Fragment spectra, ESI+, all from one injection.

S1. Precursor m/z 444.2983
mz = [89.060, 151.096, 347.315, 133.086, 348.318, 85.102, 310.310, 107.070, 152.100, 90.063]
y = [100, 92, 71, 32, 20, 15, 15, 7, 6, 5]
label = ["C4H9O2+", "C6H15O4+", "C20H43O4+ (loss of H3NO3S)", "C6H13O3+", "", "C6H13+", "", "C4H11O3+", "", ""]
ID: [M+NH4]+ of C20H42O7S; probably 2-[2-(2-tetradecoxyethoxy)ethoxy]ethyl hydrogen sulfate, CCCCCCCCCCCCCCOCCOCCOCCOS(=O)(=O)O or a near isomer. Class: Organic sulfuric acids and derivatives. Estimated probability 0.72. Elutes at 5.9 min.
Candidates for C20H42O7S [M+NH4]+, with the chance of each: 2-[2-(2-tetradecoxyethoxy)ethoxy]ethyl hydrogen sulfate, CCCCCCCCCCCCCCOCCOCCOCCOS(=O)(=O)O: 72%; none of these: 28%

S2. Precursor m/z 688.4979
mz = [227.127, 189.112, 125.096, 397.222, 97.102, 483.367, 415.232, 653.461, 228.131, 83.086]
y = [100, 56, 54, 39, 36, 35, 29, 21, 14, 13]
label = ["C12H19O4+", "C9H17O4+", "", "", "C7H13+", "C28H51O6+", "C21H35O8+", "C37H65O9+ (loss of H2O + NH3)", "", "C6H11+"]
ID: Ion formula probably C37H70NO10+. Elutes at 6.0 min.

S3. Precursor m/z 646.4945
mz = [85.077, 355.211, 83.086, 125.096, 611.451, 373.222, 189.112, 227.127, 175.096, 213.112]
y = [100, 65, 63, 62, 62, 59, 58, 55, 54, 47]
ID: Small ions: 85.077 C4H9N2+, 83.086 C6H11+. No formula scored well. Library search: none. Elutes at 6.0 min.

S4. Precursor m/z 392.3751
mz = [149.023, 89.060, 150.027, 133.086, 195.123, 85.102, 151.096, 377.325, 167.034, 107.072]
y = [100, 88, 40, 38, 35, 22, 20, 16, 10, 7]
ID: Ion formula probably C22H50NO4+. Elutes at 6.0 min.

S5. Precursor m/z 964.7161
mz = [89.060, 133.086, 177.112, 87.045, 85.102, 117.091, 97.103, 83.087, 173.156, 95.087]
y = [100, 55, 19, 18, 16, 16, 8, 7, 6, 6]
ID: Small ions: 133.086 C6H13O3+, 117.091 C6H13O2+, 89.060 C4H9O2+, 85.102 C6H13+. Possible markers: 133.086 (polyethylene glycol unit), 89.060 (polyethylene glycol unit). No formula scored well. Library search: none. Elutes at 6.0 min.

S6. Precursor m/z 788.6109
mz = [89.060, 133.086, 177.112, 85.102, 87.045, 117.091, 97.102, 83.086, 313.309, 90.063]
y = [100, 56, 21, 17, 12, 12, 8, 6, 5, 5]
label = ["C4H9O2+", "C6H13O3+", "C8H17O4+", "C6H13+", "C4H7O2+", "C6H13O2+", "C7H13+", "C6H11+", "C20H41O2+", ""]
ID: [M+NH4]+ of C40H82O13; a weak lead is CCCCCCCCCCCCCCCCOCCOCCOCCOCCOCCOCCOCCOCCOCCOCCOCCOCCO or something close to it. Class: Organooxygen compounds. Estimated probability 0.52. Elutes at 6.0 min.
Candidates for C40H82O13 [M+NH4]+, with the chance of each: CCCCCCCCCCCCCCCCOCCOCCOCCOCCOCCOCCOCCOCCOCCOCCOCCOCCO: 38%; CCCCCCCCC(CCCCCC)COCCOCCOCCOCCOCCOCCOCCOCCOCCOCCOCCOCCO: 5%; CCCCCCCCCCCCC(CC)COCCOCCOCCOCCOCCOCCOCCOCCOCCOCCOCCOCCO: 4%; none of these: 53%

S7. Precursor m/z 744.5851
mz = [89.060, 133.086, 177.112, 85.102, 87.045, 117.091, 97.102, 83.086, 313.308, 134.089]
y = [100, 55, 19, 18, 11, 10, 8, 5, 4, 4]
label = ["C4H9O2+", "C6H13O3+", "C8H17O4+", "C6H13+", "C4H7O2+", "C6H13O2+", "C7H13+", "C6H11+", "", ""]
ID: [M+NH4]+ of C38H78O12; a weak lead is CCCCCCCCCCCCCCCCOCCOCCOCCOCCOCCOCCOCCOCCOCCOCCOCCO or something close to it. Class: Organooxygen compounds. Estimated probability 0.62. Elutes at 6.0 min.
Candidates for C38H78O12 [M+NH4]+, with the chance of each: CCCCCCCCCCCCCCCCOCCOCCOCCOCCOCCOCCOCCOCCOCCOCCOCCO: 62%; none of these: 38%

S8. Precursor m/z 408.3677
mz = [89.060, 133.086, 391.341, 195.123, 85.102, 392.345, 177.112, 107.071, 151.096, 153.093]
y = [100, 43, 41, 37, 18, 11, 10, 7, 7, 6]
label = ["", "", "C22H47O5+ (loss of NH3)", "C8H19O5+", "C6H13+", "", "", "C4H11O3+", "C6H15O4+", ""]
ID: [M+NH4]+ of C22H46O5; a weak lead is 2-[2-[2-(2-tetradecoxyethoxy)ethoxy]ethoxy]ethanol, CCCCCCCCCCCCCCOCCOCCOCCOCCO or something close to it. Class: Organooxygen compounds. Estimated probability 0.69. Elutes at 6.0 min.
Candidates for C22H46O5 [M+NH4]+, with the chance of each: 2-[2-[2-(2-tetradecoxyethoxy)ethoxy]ethoxy]ethanol, CCCCCCCCCCCCCCOCCOCCOCCOCCO: 69%; none of these: 31%

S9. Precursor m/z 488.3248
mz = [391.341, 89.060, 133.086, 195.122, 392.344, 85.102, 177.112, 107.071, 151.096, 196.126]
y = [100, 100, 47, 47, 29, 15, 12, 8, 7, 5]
label = ["C22H47O5+ (loss of H3NO3S)", "C4H9O2+", "C6H13O3+", "C8H19O5+", "", "C6H13+", "C8H17O4+", "C4H11O3+", "C6H15O4+", ""]
ID: [M+NH4]+ of C22H46O8S; probably CCCCCCCCCCCCCCOCCOCCOCCOCCOS(=O)(=O)O or a near isomer. Class: Organic sulfuric acids and derivatives. Estimated probability 0.74. Elutes at 6.0 min.
Candidates for C22H46O8S [M+NH4]+, with the chance of each: CCCCCCCCCCCCCCOCCOCCOCCOCCOS(=O)(=O)O: 74%; none of these: 26%

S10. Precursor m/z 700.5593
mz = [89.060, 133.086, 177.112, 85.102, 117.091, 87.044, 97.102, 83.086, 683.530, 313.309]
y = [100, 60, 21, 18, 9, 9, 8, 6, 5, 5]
label = ["C4H9O2+", "C6H13O3+", "C8H17O4+", "C6H13+", "C6H13O2+", "C4H7O2+", "C7H13+", "C6H11+", "C36H75O11+ (loss of NH3)", "C20H41O2+"]
ID: [M+NH4]+ of C36H74O11; a weak lead is CCCCCCCCCCCCCCCCOCCOCCOCCOCCOCCOCCOCCOCCOCCOCCO or something close to it. Class: Organooxygen compounds. Estimated probability 0.51. Elutes at 6.0 min.
Candidates for C36H74O11 [M+NH4]+, with the chance of each: CCCCCCCCCCCCCCCCOCCOCCOCCOCCOCCOCCOCCOCCOCCOCCO: 51%; none of these: 49%

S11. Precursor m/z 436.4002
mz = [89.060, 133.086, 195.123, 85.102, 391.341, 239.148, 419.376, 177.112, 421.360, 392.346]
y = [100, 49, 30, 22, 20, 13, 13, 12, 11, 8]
label = ["", "", "C8H19O5+", "C6H13+", "C22H47O5+ (loss of C2H7N)", "", "", "", "", ""]
ID: C24H54NO5+; most likely C24H50O5 as [M+NH4]+. No structure assigned. Estimated probability 0.82. Elutes at 6.0 min.
Candidates for C24H50O5 [M+NH4]+, with the chance of each: 2-[2-[2-(2-hexadecoxyethoxy)ethoxy]ethoxy]ethanol, CCCCCCCCCCCCCCCCOCCOCCOCCOCCO: 50%; none of these: 50%

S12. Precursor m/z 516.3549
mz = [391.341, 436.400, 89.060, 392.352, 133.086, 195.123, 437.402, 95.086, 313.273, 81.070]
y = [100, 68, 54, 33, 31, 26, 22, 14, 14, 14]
label = ["C22H47O5+ (loss of C2H7NO3S)", "", "C4H9O2+", "", "C6H13O3+", "C8H19O5+", "", "C7H11+", "", "C6H9+"]
ID: Ion formula probably C24H54NO8S+. This spectrum alone may not be enough to confirm it. Estimated probability 0.61. Elutes at 6.0 min.

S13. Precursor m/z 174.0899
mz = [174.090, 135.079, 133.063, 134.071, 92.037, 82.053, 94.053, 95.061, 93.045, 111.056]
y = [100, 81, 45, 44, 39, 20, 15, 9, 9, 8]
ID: Small ions: 134.071 C7H8N3+, 95.061 C5H7N2+. No formula scored well. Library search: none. Elutes at 6.0 min.

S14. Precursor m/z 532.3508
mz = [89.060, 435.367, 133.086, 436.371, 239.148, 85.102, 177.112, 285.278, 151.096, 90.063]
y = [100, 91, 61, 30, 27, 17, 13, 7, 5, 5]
label = ["C4H9O2+", "C24H51O6+ (loss of H3NO3S)", "C6H13O3+", "", "C10H23O6+", "C6H13+", "C8H17O4+", "C18H37O2+", "C6H15O4+", ""]
ID: [M+NH4]+ of C24H50O9S; a weak lead is CCCCCCCCCCCCCCOCCOCCOCCOCCOCCOS(=O)(=O)O or something close to it. Class: Organic sulfuric acids and derivatives. Estimated probability 0.59. Elutes at 6.0 min.
Candidates for C24H50O9S [M+NH4]+, with the chance of each: CCCCCCCCCCCCCCOCCOCCOCCOCCOCCOS(=O)(=O)O: 59%; none of these: 41%

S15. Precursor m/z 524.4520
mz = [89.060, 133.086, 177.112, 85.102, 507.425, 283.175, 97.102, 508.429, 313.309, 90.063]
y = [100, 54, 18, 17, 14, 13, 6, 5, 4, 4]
label = ["", "", "", "C6H13+", "C28H59O7+ (loss of NH3)", "C12H27O7+", "C7H13+", "", "", ""]
ID: [M+NH4]+ of C28H58O7; a weak lead is CCCCCCCCCCCCCCCCOCCOCCOCCOCCOCCOCCO or something close to it. Class: Organooxygen compounds. Estimated probability 0.52. Elutes at 6.0 min.
Candidates for C28H58O7 [M+NH4]+, with the chance of each: CCCCCCCCCCCCCCCCOCCOCCOCCOCCOCCOCCO: 37%; none of these: 63%

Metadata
Source given for the study: drinking fountain
Acquired on: Q Exactive
Preparation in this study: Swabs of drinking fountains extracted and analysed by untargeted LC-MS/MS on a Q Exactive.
Material: drinking fountain swab
Setting: public drinking fountain
Study: Wide MS Course Human Habitat Group 5
